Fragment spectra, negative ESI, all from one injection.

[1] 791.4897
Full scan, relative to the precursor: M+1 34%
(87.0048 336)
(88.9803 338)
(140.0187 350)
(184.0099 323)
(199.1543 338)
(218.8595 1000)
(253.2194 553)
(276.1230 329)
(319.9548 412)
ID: Best ion formula, uncertain: C44H72O10P-. This scan alone may not settle the call. Much of the strong signal is not assigned to this ion. Elutes at 452 s.

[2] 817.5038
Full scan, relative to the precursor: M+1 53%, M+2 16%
(60.9920 170)
(107.0595 60)
(127.9098 66)
(152.9947 83)
(279.2328 1000) [C18H31O2-]
(283.2429 133)
(327.2311 302) [C15H36O5P-]
(368.8697 62)
(408.0135 57)
(616.9375 61)
ID: C46H74O10P-; most likely C46H75O10P as [M-H]-. No structure assigned. Likely class: Glycerophospholipids. This scan alone may not settle the call. Elutes at 461 s.

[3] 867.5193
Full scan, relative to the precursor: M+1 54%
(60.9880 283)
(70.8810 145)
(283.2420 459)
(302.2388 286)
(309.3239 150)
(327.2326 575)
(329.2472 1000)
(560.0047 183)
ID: Composition C50H76O10P-; not identified further. This scan alone may not settle the call. Elutes at 469 s.

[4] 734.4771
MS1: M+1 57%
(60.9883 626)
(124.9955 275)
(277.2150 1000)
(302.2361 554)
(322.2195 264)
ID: Best ion formula, uncertain: C41H69NO8P-. Elutes at 484 s.

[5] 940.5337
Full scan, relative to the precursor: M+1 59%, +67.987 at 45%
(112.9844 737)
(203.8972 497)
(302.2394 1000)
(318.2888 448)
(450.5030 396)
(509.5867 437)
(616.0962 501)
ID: Best ion formula, uncertain: C50H80NNaO12P-. Another ion of the same compound would help confirm this. Elutes at 489 s.

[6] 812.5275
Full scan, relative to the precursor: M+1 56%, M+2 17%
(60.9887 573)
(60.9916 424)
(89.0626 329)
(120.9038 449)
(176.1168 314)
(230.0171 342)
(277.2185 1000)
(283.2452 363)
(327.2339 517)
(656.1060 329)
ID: Best ion formula, uncertain: C47H75NO8P-. Another ion of the same compound would help confirm this. Elutes at 496 s.

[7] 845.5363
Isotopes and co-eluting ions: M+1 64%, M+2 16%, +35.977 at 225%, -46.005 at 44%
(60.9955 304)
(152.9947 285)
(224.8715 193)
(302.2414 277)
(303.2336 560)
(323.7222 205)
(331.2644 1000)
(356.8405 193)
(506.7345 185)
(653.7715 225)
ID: Composition C48H78O10P-; not identified further. Elutes at 500 s.

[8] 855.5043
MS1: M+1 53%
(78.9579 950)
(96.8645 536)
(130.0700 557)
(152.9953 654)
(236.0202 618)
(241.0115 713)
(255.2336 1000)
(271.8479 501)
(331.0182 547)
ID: Best ion formula, uncertain: C45H76O13P-. Elutes at 502 s.

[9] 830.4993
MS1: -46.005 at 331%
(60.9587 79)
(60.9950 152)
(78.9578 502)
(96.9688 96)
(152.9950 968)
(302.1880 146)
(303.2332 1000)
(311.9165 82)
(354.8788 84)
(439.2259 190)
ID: Composition C46H73NO10P-; not identified further. Another ion of the same compound would help confirm this. Elutes at 503 s.

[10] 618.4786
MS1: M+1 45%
(60.9925 65) [CHO3-]
(60.9956 62)
(86.8693 37)
(350.2372 419) [C17H36NO4S-]
(364.2517 92)
(392.2490 107) [C19H38NO5S-]
(618.4778 1000) [precursor]
ID: Best ion formula, uncertain: C34H68NO6S-. This scan alone may not settle the call. Elutes at 505 s.
Candidates for C34H69NO6S [M-H]-, with the chance of each: 29% Sulfobacin A, CC(C)CCCCCCCCCCCC(O)CC(=O)NC(CS(=O)(=O)O)C(O)CCCCCCCCCCCC(C)C | 71% other

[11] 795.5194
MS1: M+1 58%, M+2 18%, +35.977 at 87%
(60.9905 249)
(66.0183 102)
(101.1124 98)
(193.0635 109) [C7H14O4P-]
(281.2490 1000) [C18H33O2-]
(303.2325 637)
(389.8773 118)
ID: C44H76O10P-; most likely C44H77O10P as [M-H]-. No structure assigned. Likely class: Glycerophospholipids. This scan alone may not settle the call. Elutes at 510 s.

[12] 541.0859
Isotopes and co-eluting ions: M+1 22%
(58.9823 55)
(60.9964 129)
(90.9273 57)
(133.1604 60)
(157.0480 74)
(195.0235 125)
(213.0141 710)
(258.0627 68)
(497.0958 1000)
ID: Unknown. Elutes at 517 s.

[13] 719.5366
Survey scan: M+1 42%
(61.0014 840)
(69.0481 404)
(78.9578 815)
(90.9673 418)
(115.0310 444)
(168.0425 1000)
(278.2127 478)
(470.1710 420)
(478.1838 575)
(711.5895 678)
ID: Best ion formula, uncertain: C38H76N2O8P-. This scan alone may not settle the call. Much of the strong signal is not assigned to this ion. Elutes at 527 s.

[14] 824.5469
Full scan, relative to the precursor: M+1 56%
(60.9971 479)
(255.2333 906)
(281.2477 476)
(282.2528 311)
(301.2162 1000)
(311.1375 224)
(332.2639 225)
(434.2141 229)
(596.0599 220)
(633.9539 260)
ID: Best ion formula, uncertain: C45H79NO10P-. This scan alone may not settle the call. Elutes at 552 s.

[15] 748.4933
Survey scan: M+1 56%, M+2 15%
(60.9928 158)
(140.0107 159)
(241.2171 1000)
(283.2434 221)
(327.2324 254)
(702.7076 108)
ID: Composition C42H71NO8P-; not identified further. Elutes at 552 s.

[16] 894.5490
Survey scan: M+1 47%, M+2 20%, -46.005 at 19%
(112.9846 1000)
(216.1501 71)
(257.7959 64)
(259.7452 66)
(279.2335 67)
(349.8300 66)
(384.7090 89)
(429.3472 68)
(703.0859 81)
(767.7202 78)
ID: Composition C46H82NNaO12P-; not identified further. Another ion of the same compound would help confirm this. Elutes at 554 s.

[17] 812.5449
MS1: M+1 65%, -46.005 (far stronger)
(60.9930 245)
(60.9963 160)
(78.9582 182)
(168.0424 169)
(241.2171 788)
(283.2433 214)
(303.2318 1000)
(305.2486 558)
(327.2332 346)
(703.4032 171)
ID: Best ion formula, uncertain: C44H79NO10P-. Another ion of the same compound would help confirm this. Elutes at 555 s.

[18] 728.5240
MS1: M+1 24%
(60.9982 59)
(78.9579 52)
(168.0421 35)
(241.2173 356) [C15H29O2-]
(249.7897 32)
(265.2182 45) [C17H29O2-]
(279.2332 1000) [C18H31O2-]
ID: C40H75NO8P-; most likely C40H76NO8P as [M-H]-. No structure assigned. Likely class: Glycerophospholipids. This scan alone may not settle the call. Elutes at 568 s.
Candidates for C40H76NO8P [M-H]-, with the chance of each: 16% PE-NMe2(15:0/18:2(9Z,12Z)), CCCCCC=CCC=CCCCCCCCC(=O)OC(COC(=O)CCCCCCCCCCCCCC)COP(=O)(O)OCCN(C)C | 13% PE-NMe2(18:2(9Z,12Z)/15:0), CCCCCC=CCC=CCCCCCCCC(=O)OCC(COP(=O)(O)OCCN(C)C)OC(=O)CCCCCCCCCCCCCC | 71% other

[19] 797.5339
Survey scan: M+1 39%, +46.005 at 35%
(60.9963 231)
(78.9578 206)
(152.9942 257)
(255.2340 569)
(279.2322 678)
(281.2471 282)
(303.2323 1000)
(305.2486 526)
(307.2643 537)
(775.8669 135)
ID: Best ion formula, uncertain: C44H78O10P-. The call may need more than this one scan. Elutes at 572 s.

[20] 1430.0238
(255.2329 380) [C16H31O2-]
(279.2329 1000) [C18H31O2-]
(452.2772 33)
(714.5071 84)
ID: Tentatively the lipid PE 34:2 (C39H74NO8P, [2M-H]-). Another ion of the same compound would help confirm this. Elutes at 605 s.

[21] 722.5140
(59.0126 40)
(60.9970 49)
(78.9578 102)
(140.0108 44)
(196.0367 44)
(239.2386 37)
(259.2427 103)
(283.2639 31)
(303.2330 1000) [C20H31O2-]
(436.2812 86)
ID: Tentatively the lipid PE 36:3 (C41H76NO8P, [M-H-H2O]-). Another ion of the same compound would help confirm this. Elutes at 615 s.

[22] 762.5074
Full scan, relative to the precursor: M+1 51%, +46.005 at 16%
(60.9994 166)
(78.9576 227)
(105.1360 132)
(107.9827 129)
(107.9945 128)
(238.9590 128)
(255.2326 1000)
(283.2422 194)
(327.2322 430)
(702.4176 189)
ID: Composition C43H73NO8P-; not identified further. This scan alone may not settle the call. Elutes at 622 s.

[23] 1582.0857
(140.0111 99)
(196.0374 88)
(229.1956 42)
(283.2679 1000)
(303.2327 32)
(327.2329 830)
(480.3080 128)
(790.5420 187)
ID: Composition C90H155N2O16P2-; not identified further. Another ion of the same compound would help confirm this. Much of the strong signal is not assigned to this ion. Elutes at 624 s.

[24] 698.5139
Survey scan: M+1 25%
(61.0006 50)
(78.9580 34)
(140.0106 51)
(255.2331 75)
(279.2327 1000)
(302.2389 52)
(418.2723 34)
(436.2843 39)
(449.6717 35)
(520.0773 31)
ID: Composition C39H73NO7P-; not identified further. Elutes at 631 s.

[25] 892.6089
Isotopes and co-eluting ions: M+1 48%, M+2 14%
(78.9579 145)
(138.0201 113) [C6H4NO3-]
(283.2430 287)
(297.2800 1000) [C19H37O2-]
(302.1886 240)
(327.2327 592) [C15H36O5P-]
(422.8723 172)
(573.7139 137)
ID: Best ion formula, uncertain: C50H87NO10P-. Elutes at 636 s.

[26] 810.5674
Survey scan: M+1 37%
(61.0066 84)
(61.0097 73)
(78.9579 294)
(152.9947 245)
(281.2497 353) [C18H33O2-]
(283.2648 626) [C18H35O2-]
(303.2331 106) [C20H31O2-]
(349.2752 1000) [C22H37O3-]
(419.2581 80) [C21H40O6P-]
(711.6833 59)
ID: Best ion formula, uncertain: C45H81NO9P-. Another ion of the same compound would help confirm this. Elutes at 637 s.

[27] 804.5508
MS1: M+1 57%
(61.0039 184)
(78.9580 147)
(140.0117 123) [C2H7NO4P-]
(255.2325 262)
(273.0446 119)
(281.2500 545) [C18H33O2-]
(283.2429 143)
(297.2810 1000) [C19H37O2-]
(327.2350 429) [C22H31O2-]
(501.5043 122) [C35H65O-]
ID: Best ion formula, uncertain: C46H79NO8P-. Elutes at 647 s.

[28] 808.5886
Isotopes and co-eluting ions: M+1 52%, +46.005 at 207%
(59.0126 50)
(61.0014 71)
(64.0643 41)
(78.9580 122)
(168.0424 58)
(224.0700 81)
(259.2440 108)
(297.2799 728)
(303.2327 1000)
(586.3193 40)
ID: Composition C46H83NO8P-; not identified further. Another ion of the same compound would help confirm this. Elutes at 648 s.

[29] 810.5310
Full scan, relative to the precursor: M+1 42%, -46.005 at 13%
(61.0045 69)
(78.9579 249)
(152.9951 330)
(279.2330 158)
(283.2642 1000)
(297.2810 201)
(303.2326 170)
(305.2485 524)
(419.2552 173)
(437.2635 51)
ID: Composition C44H77NO10P-; not identified further. Elutes at 666 s.

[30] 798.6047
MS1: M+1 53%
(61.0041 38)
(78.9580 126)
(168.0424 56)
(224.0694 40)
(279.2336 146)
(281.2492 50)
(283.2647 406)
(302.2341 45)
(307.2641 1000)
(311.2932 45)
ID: Composition C45H85NO8P-; not identified further. Elutes at 672 s.

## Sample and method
Organism or sample type: Mus musculus
Acquired on: Thermo Q Exactive HF-X Orbitrap
This injection: genotype: wild type; material: liver; method: reversed phase C18 lipidomics, positive/negative switching; strain: C57BL/6J; extract: water/methanol/MTBE liquid-liquid partition; chromatography: Reversed phase; Acquity BEH C18 (100 x 2.1mm, 1.7um)
Project: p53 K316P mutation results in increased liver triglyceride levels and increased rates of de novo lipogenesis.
